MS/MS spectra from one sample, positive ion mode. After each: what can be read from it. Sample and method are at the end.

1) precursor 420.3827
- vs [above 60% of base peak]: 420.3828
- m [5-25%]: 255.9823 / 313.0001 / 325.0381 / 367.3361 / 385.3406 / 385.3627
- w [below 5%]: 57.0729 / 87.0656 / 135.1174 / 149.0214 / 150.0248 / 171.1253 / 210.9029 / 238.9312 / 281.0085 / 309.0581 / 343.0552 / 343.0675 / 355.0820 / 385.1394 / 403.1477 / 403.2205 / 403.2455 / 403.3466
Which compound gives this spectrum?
Tentative composition C27H50NO2+. RT 5.7 min.

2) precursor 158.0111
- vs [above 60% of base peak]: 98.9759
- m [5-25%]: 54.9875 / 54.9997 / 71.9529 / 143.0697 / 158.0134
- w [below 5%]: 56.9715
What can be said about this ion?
Likely inorganic or metal-containing ion. RT 5.1 min.

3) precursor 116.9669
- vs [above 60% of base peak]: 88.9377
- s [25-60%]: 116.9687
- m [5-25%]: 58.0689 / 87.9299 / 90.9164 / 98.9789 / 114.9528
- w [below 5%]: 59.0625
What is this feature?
Likely inorganic or metal-containing ion. RT 5.2 min.

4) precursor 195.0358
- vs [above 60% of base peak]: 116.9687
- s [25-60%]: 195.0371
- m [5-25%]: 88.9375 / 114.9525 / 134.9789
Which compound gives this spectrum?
Likely inorganic or metal-containing ion. RT 5.5 min.

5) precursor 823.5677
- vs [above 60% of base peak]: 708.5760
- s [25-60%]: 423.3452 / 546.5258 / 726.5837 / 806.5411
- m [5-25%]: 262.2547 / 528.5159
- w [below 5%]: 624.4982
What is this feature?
Tentatively the lipid SHexCer 36:2;O2 (C42H79NO11S, [M+NH4]+). RT 5.2 min.
Assigned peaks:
m/z 624.4982 C40H66NO4+
m/z 546.5258 C36H68NO2+
m/z 423.3452 C21H47N2O6+
m/z 262.2547 C18H32N+

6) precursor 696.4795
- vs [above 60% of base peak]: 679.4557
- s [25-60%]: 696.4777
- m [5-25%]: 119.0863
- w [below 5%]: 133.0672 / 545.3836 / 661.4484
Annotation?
Neutral losses: NH3 to 679.4557. Fragments with one fitting formula: 119.0863 C9H11+. No formula scored well. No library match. RT 5.6 min.

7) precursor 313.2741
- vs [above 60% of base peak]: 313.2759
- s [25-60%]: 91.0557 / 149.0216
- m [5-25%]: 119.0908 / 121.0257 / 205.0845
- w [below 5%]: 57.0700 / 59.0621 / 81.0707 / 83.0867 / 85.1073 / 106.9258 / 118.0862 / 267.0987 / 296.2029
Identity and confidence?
Tentative composition C19H37O3+. A better scan would help confirm this. RT 5.7 min.

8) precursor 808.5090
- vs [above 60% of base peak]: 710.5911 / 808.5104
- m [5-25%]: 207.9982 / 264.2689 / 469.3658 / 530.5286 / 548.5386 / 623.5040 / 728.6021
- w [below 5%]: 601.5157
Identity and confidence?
Tentative composition C42H76NNaO10P+. RT 5.5 min.

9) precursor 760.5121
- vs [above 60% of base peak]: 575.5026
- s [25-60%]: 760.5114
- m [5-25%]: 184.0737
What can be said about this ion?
Tentative composition C40H75NO10P+. Likely class: Glycerophospholipids. RT 5.3 min.
Assigned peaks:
m/z 760.5114 precursor
m/z 575.5026 C37H67O4+
m/z 184.0737 C5H15NO4P+

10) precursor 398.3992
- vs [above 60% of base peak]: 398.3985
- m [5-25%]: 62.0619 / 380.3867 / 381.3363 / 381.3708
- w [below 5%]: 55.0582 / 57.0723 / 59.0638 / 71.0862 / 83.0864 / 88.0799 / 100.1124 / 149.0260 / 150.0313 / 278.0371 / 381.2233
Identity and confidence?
Tentative composition C25H52NO2+. A better scan would help confirm this. RT 5.7 min.

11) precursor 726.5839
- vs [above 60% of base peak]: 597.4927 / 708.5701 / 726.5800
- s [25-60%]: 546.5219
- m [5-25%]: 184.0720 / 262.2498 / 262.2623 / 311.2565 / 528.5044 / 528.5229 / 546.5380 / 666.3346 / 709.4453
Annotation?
Ion formula C42H80NO8+; adduct and structure open. A better scan would help confirm this. RT 5.2 min.

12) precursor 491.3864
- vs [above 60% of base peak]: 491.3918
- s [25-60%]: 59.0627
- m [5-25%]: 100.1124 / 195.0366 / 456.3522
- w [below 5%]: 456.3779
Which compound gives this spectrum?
Neutral losses: H2O + NH3 to 456.3522. Fragments with one fitting formula: 100.1124 C6H14N+. No formula scored well. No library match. RT 5.2 min.

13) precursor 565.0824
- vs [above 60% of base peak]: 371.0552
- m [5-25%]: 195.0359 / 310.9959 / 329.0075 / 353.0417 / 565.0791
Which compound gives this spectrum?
Formula candidates: C16H27N2O16P2+ (score 0.11, explains 92%). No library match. RT 5.2 min.

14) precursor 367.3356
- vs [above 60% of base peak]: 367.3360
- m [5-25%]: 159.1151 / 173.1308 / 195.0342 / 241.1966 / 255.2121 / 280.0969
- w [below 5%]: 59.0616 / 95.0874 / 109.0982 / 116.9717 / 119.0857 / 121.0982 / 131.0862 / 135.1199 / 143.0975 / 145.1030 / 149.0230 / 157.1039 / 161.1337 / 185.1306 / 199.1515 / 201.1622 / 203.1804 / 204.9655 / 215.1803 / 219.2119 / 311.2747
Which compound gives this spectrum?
Ion formula C27H43+; adduct and structure open. RT 5.7 min.

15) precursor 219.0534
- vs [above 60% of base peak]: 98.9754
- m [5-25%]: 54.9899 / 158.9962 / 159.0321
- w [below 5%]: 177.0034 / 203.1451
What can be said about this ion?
Likely metal adduct ion. RT 5.3 min.

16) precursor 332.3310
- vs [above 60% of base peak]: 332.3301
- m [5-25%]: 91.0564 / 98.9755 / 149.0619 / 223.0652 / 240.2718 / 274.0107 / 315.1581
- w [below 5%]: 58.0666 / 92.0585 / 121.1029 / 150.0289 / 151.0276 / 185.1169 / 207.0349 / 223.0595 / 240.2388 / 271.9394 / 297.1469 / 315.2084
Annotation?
Tentative composition C23H42N+. RT 5.3 min.

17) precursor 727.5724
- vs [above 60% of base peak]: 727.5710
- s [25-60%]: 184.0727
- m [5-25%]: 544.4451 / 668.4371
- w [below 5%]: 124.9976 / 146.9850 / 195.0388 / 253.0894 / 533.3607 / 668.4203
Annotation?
Formula candidates: C39H81N2NaO6P+ (score 0.09, explains 69%). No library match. RT 5.7 min.

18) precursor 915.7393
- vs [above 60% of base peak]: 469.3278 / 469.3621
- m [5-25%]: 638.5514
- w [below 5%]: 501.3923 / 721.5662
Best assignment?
Tentative composition C58H100NaO6+. RT 5.6 min.

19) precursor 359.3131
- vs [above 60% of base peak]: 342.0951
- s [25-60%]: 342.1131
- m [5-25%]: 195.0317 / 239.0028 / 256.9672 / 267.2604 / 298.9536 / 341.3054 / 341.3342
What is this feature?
Tentative composition C21H43O4+. A better scan would help confirm this. Much of the strong signal is not assigned to this ion. RT 5.3 min.

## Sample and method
Source: Mus musculus
Study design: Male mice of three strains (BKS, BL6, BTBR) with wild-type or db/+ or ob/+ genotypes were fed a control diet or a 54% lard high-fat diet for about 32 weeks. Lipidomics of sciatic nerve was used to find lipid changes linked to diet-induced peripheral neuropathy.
This injection: time: 36 weeks of age; method: QTOF positive mode; material: sciatic nerve; treatment: high-fat diet (54% kcal lard); strain: BL6 (C57BL/6J); genotype: db/+ heterozygote
Data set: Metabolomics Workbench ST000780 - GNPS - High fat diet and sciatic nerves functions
